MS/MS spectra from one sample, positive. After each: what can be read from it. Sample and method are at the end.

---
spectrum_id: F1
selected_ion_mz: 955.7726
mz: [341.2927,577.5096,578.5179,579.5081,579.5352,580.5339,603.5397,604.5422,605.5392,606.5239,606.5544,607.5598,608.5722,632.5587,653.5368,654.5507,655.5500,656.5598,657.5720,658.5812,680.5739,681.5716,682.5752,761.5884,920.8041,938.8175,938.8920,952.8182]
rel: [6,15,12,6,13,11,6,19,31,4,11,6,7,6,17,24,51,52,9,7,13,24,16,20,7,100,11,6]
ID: Ion formula C61H104NaO6+; adduct and structure open. This ion alone may not settle the call. It comes off at 637 s.

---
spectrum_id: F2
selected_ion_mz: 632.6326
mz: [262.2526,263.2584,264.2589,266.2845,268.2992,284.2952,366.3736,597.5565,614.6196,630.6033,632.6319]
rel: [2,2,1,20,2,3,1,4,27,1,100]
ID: Tentative composition C42H82NO2+. This ion alone may not settle the call. It comes off at 521 s.

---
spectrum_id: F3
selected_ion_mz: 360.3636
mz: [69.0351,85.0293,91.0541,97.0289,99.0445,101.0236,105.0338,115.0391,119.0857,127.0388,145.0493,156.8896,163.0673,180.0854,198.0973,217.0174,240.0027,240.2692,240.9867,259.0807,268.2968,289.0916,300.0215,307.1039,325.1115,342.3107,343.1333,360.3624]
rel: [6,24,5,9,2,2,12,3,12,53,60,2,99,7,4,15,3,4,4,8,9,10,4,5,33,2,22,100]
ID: By mass alone: 119.0857 C9H11+, 97.0289 C5H5O2+, 91.0541 C7H7+, 85.0293 C4H5O2+. No formula scored well. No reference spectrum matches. It comes off at 759 s.

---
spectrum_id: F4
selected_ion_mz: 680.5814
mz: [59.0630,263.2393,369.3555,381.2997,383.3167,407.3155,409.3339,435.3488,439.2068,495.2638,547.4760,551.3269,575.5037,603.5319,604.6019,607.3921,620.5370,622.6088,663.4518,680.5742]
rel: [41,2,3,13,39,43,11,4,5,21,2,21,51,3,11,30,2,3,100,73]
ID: Ion formula C41H78NO6+; adduct and structure open. It comes off at 514 s.

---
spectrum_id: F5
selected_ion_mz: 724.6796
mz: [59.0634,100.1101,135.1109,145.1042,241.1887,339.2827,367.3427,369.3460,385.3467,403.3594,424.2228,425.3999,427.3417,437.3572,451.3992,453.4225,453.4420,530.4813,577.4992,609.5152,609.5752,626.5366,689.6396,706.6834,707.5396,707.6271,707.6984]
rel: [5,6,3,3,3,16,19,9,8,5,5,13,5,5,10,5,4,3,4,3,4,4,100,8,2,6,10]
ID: Ion formula C45H90NO5+; adduct and structure open. It comes off at 587 s.

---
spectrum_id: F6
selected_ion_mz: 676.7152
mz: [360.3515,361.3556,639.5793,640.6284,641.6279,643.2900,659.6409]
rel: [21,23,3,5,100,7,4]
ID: Reads as inorganic or metal-containing ion. (p = 0.80). It comes off at 559 s.

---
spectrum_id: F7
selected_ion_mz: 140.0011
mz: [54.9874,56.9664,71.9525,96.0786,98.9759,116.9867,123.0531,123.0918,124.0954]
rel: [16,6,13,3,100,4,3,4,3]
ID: Reads as inorganic or metal-containing ion. (p = 0.80). It comes off at 944 s.

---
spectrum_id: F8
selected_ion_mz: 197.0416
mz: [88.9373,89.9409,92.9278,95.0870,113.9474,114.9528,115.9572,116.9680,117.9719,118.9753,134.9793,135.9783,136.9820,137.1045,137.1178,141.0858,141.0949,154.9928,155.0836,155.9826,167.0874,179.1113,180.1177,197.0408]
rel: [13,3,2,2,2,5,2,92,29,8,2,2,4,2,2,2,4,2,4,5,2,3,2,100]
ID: Reads as inorganic or metal-containing ion. (p = 0.80). It comes off at 946 s.

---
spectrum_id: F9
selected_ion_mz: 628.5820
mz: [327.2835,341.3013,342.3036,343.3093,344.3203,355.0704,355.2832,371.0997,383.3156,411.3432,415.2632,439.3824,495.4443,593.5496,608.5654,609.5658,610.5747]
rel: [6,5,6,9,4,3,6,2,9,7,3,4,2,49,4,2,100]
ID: Mass differences fit H2O to 610.5747, H2O + NH3 to 593.5496. No formula scored well. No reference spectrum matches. It comes off at 539 s.

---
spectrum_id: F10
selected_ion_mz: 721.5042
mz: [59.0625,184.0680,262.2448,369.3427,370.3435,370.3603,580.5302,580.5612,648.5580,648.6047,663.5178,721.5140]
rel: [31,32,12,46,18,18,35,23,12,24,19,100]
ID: Tentative composition C44H70N2O4P+. This ion alone may not settle the call. It comes off at 532 s.

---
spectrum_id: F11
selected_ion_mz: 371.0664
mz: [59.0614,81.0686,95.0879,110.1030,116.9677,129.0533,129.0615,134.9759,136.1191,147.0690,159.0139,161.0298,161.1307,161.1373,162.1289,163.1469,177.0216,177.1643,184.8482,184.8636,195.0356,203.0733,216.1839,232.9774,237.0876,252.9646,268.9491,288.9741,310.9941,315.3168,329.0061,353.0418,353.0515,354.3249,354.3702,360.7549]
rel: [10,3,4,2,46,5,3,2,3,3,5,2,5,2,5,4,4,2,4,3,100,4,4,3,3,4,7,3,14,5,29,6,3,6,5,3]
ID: Mass differences fit C6H8O6 to 195.0356. By mass alone: 59.0614 C2H7N2+. Ranked ion formulas (unconfirmed): C16H14F3N2O3S+ (score 0.18, explains 49%). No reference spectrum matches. It comes off at 679 s.

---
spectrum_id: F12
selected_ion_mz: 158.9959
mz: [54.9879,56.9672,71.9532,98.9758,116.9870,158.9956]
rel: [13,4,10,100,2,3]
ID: Reads as inorganic or metal-containing ion. (p = 0.80). It comes off at 1135 s.

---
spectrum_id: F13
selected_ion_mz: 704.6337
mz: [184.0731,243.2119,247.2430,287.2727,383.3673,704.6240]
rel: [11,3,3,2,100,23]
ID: Tentatively CCCCCC=CCC=CCC=CCCCCCCC(=O)OC1CCC2(C)C(=CCC3C2CCC2(C)C(C(C)C=CC(C)C(C)C)CCC32)C1 or a related isomer (C48H78O2, [M+NH4]+). Class: Steroids and steroid derivatives. (p = 0.63). It comes off at 647 s.
Candidates for C48H78O2 [M+NH4]+, with the chance of each: CCCCCC=CCC=CCC=CCCCCCCC(=O)OC1CCC2(C)C(=CCC3C2CCC2(C)C(C(C)C=CC(C)C(C)C)CCC32)C1, p=0.63; something else, p=0.37
Peak assignments: m/z 383.3673 C28H47+

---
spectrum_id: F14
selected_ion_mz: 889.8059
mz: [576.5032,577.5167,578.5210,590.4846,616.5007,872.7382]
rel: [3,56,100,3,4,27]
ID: Tentative composition C56H106NO6+. What was isolated is the M+1 isotope of that ion. It comes off at 603 s.

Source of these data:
Source: Homo sapiens
Study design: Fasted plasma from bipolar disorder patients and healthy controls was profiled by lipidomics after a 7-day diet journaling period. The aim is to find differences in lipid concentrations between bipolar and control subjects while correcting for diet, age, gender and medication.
Method: positive mode QTOF
Material: fasted plasma
Clinical group: bipolar disorder (type I)
Data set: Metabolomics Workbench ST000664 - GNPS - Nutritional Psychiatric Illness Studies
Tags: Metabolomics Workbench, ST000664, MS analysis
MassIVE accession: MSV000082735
